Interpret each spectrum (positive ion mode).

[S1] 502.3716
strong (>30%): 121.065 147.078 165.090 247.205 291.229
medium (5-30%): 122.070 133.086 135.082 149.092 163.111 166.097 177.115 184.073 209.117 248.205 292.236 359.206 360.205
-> Tentatively CCCCCCCCCc1ccc(OCCOCCOCCOCCOCCOCCO)cc1 or a related isomer (C27H48O7, [M+NH4]+). Likely class: Benzene and substituted derivatives. Estimated probability 0.51. Retention time: 6.6 min.
Candidates for C27H48O7 [M+NH4]+, with the chance of each: CCCCCCCCCc1ccc(OCCOCCOCCOCCOCCOCCO)cc1: 37%; CCCCCCC(C)(C)c1ccc(OCCOCCOCCOCCOCCOCCO)cc1: 29%; CCC(C)CCC(CC)c1ccc(OCCOCCOCCOCCOCCOCCO)cc1: 4%; other: 30%
Assigned peaks: 121.065: C8H9O+; 135.082: C9H11O+; 163.111: C11H15O+; 165.090: C10H13O2+; 209.117: C12H17O3+; 247.205: C17H27O+; 359.206: C18H31O7+

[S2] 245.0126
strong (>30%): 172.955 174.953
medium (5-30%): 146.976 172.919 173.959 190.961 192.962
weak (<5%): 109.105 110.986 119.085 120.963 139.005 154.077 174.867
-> Tentative composition C11H11Cl2O2+. Estimated probability 0.62. Retention time: 7.1 min.
Assigned peaks: 146.976: C6H5Cl2+ loss of C5H6O2; 172.955: C7H3Cl2O+ loss of C4H8O

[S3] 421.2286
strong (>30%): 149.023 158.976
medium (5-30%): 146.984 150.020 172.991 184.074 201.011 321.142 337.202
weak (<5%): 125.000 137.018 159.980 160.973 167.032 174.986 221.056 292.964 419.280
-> Tentative composition C18H39NaO7P+. This scan alone may not settle the call. Retention time: 7.4 min.

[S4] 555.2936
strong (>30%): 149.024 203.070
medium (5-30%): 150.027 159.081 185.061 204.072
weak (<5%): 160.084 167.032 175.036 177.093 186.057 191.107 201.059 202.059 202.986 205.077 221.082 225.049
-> Tentative composition C32H43O8+. Another ion of the same compound would help confirm this. Estimated probability 0.84. Retention time: 7.7 min.
Assigned peaks: 149.024: C8H5O3+; 159.081: C11H11O+; 185.061: C12H9O2+; 203.070: C12H11O3+

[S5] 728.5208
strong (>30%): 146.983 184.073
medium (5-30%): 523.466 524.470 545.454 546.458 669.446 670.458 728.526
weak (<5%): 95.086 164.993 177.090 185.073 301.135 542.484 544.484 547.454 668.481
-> Tentative composition C38H76NNaO8P+. Likely class: Glycerophospholipids. Estimated probability 0.75. Retention time: 7.8 min.
Assigned peaks: 669.446: C35H67NaO8P+ loss of C3H9N; 728.526: C38H76NNaO8P+ precursor

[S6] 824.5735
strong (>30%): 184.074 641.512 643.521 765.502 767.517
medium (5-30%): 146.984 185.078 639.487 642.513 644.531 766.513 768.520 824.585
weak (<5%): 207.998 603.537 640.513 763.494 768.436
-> Tentative composition C44H84NNaO9P+. Estimated probability 0.54. Retention time: 7.8 min.
Assigned peaks: 146.984: C4H4O4P+; 765.502: C41H75NaO9P+ loss of C3H9N; 767.517: C41H77NaO9P+ loss of C3H7N; 824.585: C44H84NNaO9P+ precursor

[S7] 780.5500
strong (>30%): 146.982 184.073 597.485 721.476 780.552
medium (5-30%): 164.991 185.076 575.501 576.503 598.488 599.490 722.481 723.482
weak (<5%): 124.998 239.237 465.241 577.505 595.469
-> Tentative composition C42H80NNaO8P+. Likely class: Glycerophospholipids. Estimated probability 0.62. Retention time: 8.0 min.
Assigned peaks: 146.982: C2H5NaO4P+; 164.991: C2H7NaO5P+; 721.476: C39H71NaO8P+ loss of C3H9N; 780.552: C42H80NNaO8P+ precursor

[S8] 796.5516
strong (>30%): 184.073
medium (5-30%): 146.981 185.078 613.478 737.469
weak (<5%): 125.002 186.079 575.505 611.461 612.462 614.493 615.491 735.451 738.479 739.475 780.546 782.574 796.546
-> Tentative composition C42H80NNaO9P+. Estimated probability 0.64. Retention time: 8.1 min.
Assigned peaks: 146.981: C2H5NaO4P+; 737.469: C39H71NaO9P+ loss of C3H9N; 796.546: C42H80NNaO9P+ precursor

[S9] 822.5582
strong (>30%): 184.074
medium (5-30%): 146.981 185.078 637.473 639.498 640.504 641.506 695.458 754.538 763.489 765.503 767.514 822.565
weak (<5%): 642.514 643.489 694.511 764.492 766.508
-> Tentative composition C46H81NO9P+. This scan alone may not settle the call. Estimated probability 0.71. Retention time: 8.1 min.
Assigned peaks: 637.473: C34H70O8P+; 695.458: C39H68O8P+; 754.538: C42H77NO8P+ loss of C4H4O; 763.489: C43H72O9P+ loss of C3H9N; 765.503: C43H74O9P+ loss of C3H7N; 767.514: C43H76O9P+ loss of C3H5N

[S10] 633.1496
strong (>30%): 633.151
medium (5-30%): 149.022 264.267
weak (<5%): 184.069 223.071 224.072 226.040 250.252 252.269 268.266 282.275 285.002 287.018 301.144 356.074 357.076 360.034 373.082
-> Likely siloxane background ion. This scan alone may not settle the call. Estimated probability 0.93. Retention time: 8.2 min.

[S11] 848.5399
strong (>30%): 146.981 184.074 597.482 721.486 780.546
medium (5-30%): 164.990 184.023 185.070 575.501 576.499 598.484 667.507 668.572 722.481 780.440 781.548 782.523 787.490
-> Tentative composition C45H80NNaO10P+. Another ion of the same compound would help confirm this. Estimated probability 0.75. Retention time: 8.2 min.
Assigned peaks: 146.981: C2H5NaO4P+; 787.490: C43H73NaO9P+ loss of C2H7NO

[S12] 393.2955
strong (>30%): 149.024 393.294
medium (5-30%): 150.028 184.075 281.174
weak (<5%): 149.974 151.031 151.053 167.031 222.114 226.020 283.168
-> C22H42NaO4+; most likely C22H42O4 as [M+Na]+. No structure assigned. Retention time: 8.2 min.

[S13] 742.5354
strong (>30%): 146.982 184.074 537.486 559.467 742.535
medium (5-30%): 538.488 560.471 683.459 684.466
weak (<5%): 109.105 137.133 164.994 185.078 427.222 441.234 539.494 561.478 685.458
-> Likely the lipid PC 31:0 (C39H78NO8P, [M+Na]+). Estimated probability 0.81. Retention time: 8.3 min.
Assigned peaks: 146.982: C2H5NaO4P+; 683.459: C36H69NaO8P+ loss of C3H9N; 742.535: C39H78NNaO8P+ precursor

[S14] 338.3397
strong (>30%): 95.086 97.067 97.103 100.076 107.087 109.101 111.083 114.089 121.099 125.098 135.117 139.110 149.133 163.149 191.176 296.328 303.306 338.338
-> C22H44NO+; most likely C22H43NO as [M+H]+. No structure assigned. Retention time: 8.3 min.

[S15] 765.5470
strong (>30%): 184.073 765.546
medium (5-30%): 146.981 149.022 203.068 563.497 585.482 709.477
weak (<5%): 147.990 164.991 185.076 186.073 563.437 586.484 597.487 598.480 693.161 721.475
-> Tentative composition C43H78N2O7P+. This scan alone may not settle the call. Retention time: 8.4 min.

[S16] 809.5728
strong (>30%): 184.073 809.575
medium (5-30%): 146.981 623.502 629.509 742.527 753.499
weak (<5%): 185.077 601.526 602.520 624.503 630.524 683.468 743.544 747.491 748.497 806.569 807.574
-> Tentative composition C45H82N2O8P+. This scan alone may not settle the call. Estimated probability 0.77. Retention time: 8.4 min.
Assigned peaks: 184.073: C5H15NO4P+; 683.468: C38H68O8P+; 809.575: C45H82N2O8P+ precursor

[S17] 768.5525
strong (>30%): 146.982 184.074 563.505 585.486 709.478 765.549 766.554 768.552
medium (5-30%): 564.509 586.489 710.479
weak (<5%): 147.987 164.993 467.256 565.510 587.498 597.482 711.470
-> Tentative composition C41H80NNaO8P+. Likely class: Glycerophospholipids. Estimated probability 0.74. Retention time: 8.5 min.
Assigned peaks: 146.982: C2H5NaO4P+; 164.993: C2H7NaO5P+; 709.478: C38H71NaO8P+ loss of C3H9N; 768.552: C41H80NNaO8P+ precursor

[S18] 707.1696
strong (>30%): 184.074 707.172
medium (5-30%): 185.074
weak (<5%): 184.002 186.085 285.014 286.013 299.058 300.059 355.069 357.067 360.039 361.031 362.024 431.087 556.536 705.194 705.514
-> Likely siloxane background ion. This scan alone may not settle the call. Estimated probability 0.93. Retention time: 8.6 min.

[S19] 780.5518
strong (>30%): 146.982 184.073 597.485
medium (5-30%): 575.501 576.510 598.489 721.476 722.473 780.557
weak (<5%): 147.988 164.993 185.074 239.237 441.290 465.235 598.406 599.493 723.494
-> Tentative composition C42H80NNaO8P+. Likely class: Glycerophospholipids. Estimated probability 0.62. Retention time: 8.7 min.
Assigned peaks: 146.982: C2H5NaO4P+; 721.476: C39H71NaO8P+ loss of C3H9N; 722.473: C38H70NNaO8P+ loss of C4H10; 780.557: C42H80NNaO8P+ precursor

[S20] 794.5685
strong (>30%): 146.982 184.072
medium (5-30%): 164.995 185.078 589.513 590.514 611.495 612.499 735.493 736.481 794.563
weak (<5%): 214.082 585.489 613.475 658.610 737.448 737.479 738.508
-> C45H81NO8P+; most likely C45H80NO8P as [M+H]+. No structure assigned. Likely class: Glycerophospholipids. This scan alone may not settle the call. Estimated probability 0.90. Retention time: 8.7 min.
Assigned peaks: 164.995: C4H6O5P+; 184.072: C5H15NO4P+; 590.514: C37H68NO4+; 735.493: C42H72O8P+ loss of C3H9N; 794.563: C45H81NO8P+ precursor

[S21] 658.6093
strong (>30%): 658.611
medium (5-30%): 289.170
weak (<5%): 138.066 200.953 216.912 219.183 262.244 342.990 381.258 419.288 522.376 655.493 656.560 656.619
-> Composition C41H81NNaO3+; not identified further. Another ion of the same compound would help confirm this. Retention time: 8.7 min.

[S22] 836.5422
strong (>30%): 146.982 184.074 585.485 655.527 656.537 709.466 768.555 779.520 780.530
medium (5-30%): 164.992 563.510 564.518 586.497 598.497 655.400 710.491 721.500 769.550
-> Likely the lipid PC 38:7;O2 (C46H78NO10P, [M+H]+). Estimated probability 0.76. Retention time: 8.8 min.
Assigned peaks: 585.485: C38H65O4+; 598.497: C35H69NO4P+; 655.400: C35H60O9P+; 779.520: C44H76O9P+ loss of C2H3NO

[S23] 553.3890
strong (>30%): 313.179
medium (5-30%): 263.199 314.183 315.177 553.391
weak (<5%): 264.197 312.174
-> C30H58NaO5S+; most likely C30H58O5S as [M+Na]+. No structure assigned. Estimated probability 0.71. Retention time: 8.9 min.
Candidates for C30H58O5S [M+Na]+, with the chance of each: Didodecyl 3,3'-sulphinylbispropionate, CCCCCCCCCCCCOC(=O)CC[S+]([O-])CCC(=O)OCCCCCCCCCCCC: 37%; other: 63%
Assigned peaks: 313.179: C15H30NaO3S+; 553.391: C30H58NaO5S+ precursor

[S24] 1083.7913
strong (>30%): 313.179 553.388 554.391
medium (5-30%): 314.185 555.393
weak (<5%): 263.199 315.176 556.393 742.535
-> Tentative composition C60H116NaO10S2+. Another ion of the same compound would help confirm this. Much of the strong signal is not assigned to this ion. Retention time: 8.9 min.

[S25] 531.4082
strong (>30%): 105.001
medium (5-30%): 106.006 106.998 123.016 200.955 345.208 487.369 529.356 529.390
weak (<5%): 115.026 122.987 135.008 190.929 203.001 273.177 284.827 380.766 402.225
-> C30H59O5S+; most likely C30H58O5S as [M+H]+. No structure assigned. Estimated probability 0.71. Retention time: 8.9 min.
Candidates for C30H58O5S [M+H]+, with the chance of each: Didodecyl 3,3'-sulphinylbispropionate, CCCCCCCCCCCCOC(=O)CC[S+]([O-])CCC(=O)OCCCCCCCCCCCC: 29%; other: 71%
Assigned peaks: 105.001: C3H5O2S+; 106.998: C2H3O5+; 345.208: C18H33O4S+

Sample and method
Source given for the study: animalia
Mass spectrometer: maXis
Preparation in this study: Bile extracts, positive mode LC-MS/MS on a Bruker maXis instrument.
Method: positive mode LC-MS/MS, maXis
Material: bile
Study: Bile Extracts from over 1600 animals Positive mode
